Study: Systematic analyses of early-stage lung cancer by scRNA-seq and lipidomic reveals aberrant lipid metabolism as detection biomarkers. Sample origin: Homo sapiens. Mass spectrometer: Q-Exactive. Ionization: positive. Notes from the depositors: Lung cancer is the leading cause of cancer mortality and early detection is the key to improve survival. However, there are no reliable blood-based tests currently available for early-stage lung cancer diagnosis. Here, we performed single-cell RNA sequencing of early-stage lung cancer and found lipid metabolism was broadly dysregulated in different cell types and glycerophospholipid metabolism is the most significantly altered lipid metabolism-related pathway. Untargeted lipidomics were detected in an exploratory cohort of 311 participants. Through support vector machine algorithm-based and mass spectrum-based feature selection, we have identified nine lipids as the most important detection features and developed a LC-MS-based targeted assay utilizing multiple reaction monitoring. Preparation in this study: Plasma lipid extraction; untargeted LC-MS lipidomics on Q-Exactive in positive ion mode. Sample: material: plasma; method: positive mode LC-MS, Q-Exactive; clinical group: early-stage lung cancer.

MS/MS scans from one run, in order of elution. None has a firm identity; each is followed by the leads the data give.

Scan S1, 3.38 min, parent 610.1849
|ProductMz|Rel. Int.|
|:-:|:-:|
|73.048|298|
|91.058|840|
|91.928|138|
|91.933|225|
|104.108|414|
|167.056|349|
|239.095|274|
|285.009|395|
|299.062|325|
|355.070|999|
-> Reads as siloxane background ion. (p = 0.95)

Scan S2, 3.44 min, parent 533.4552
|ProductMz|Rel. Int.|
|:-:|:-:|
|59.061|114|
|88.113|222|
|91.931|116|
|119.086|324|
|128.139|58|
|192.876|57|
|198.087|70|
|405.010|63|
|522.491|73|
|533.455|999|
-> The ion is C32H62NaO4+. Another ion of the same compound would help confirm this.

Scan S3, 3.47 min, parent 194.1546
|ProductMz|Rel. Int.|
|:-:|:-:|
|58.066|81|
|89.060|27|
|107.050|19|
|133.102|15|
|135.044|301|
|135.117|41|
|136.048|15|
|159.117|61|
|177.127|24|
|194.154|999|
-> Ion C12H20NO+, likely [M+H]+ of C12H19NO; structure open.

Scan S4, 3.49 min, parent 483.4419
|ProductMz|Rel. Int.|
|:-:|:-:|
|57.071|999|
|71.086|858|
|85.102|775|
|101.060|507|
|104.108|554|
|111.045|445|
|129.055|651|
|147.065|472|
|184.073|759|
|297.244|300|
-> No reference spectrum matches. No formula scored well. By mass alone: 104.108 C5H14NO+, 85.102 C6H13+, 71.086 C5H11+, 57.071 C4H9+.

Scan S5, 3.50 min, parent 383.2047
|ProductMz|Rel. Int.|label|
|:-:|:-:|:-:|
|59.050|50|C3H7O+|
|59.061|58|C2H7N2+|
|81.071|377|C6H9+|
|87.045|63|C4H7O2+|
|91.932|56||
|103.076|468|C5H11O2+|
|107.050|52|C7H7O+|
|133.101|43|C10H13+|
|175.113|42|C12H15O+|
|383.204|999|precursor|
-> Tentative composition C16H27N6O5+. This spectrum alone may not be enough to confirm it. (p = 0.76).
Ranked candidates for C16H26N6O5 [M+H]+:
- PyroGlu-Pro-Arg, NC(N)=NCCCC(NC(=O)C1CCCN1C(=O)C1CCC(=O)N1)C(=O)O: 34%
- other: 66%

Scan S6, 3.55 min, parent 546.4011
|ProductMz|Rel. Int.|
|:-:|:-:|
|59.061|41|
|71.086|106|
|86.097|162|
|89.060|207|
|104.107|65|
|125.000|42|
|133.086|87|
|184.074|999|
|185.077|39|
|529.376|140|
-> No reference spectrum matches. No formula scored well. Losses from the precursor: NH3 to 529.376. By mass alone: 104.107 C5H14NO+, 89.060 C4H9O2+, 86.097 C5H12N+, 71.086 C5H11+.

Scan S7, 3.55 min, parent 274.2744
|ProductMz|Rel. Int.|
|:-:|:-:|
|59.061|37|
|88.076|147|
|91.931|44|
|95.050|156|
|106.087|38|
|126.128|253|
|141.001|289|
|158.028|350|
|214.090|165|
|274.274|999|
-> The ion is C16H36NO2+.

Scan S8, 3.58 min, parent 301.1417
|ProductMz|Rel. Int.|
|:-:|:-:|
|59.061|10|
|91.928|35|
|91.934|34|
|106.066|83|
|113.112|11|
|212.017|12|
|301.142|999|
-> The ion is C18H21O4+. May be an in-source fragment.

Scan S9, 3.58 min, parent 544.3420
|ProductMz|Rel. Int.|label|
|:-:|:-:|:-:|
|57.071|60|C4H9+|
|59.061|908||
|71.086|66|C5H11+|
|86.097|215|C5H12N+|
|91.930|163||
|104.108|482|C5H14NO+|
|125.000|153||
|184.074|999||
|355.284|80||
|544.339|306|precursor|
-> Tentative composition C26H52NNaO7P+. A better scan would help confirm this. (p = 0.57)

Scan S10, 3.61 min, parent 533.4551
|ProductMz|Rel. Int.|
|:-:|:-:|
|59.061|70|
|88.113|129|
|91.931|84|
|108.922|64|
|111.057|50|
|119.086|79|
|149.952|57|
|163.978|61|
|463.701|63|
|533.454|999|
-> The ion is C32H62NaO4+. Another ion of the same compound would help confirm this.

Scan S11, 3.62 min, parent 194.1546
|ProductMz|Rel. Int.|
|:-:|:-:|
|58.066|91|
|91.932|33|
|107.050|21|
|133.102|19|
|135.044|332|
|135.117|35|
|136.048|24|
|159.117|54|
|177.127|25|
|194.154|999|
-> Ion C12H20NO+, likely [M+H]+ of C12H19NO; structure open.

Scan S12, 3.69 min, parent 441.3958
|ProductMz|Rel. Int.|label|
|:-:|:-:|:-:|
|57.071|327|C4H9+|
|59.061|999||
|71.086|555|C5H11+|
|85.102|298|C6H13+|
|88.113|108||
|91.930|136||
|101.060|333|C5H9O2+|
|111.045|283|C6H7O2+|
|129.055|464|C6H9O3+|
|147.065|332|C6H11O4+|
-> Ion C27H53O4+, likely [M+H]+ of C27H52O4; structure open. (p = 0.90).
Ranked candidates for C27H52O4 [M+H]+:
- CCCCCCCCCCCCCOC(=O)CCCCC(=O)OCCCCCCCC (in silico): 14%
- other: 86%

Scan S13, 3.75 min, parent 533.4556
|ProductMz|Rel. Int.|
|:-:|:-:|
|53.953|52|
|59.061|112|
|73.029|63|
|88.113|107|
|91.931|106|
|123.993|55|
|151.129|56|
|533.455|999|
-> Tentative composition C32H62NaO4+. Another ion of the same compound would help confirm this.

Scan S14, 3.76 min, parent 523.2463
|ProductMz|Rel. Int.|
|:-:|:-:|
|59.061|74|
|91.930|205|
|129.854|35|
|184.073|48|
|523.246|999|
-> Tentative composition C29H40KO6+. Another ion of the same compound would help confirm this.

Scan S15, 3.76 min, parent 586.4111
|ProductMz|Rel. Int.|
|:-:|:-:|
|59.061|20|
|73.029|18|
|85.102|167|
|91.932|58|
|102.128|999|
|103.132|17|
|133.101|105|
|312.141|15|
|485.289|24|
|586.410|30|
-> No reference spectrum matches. Candidate ion formulas, none certain: C35H56NO6+ 0.48. By mass alone: 133.101 C10H13+, 102.128 C6H16N+, 85.102 C6H13+.
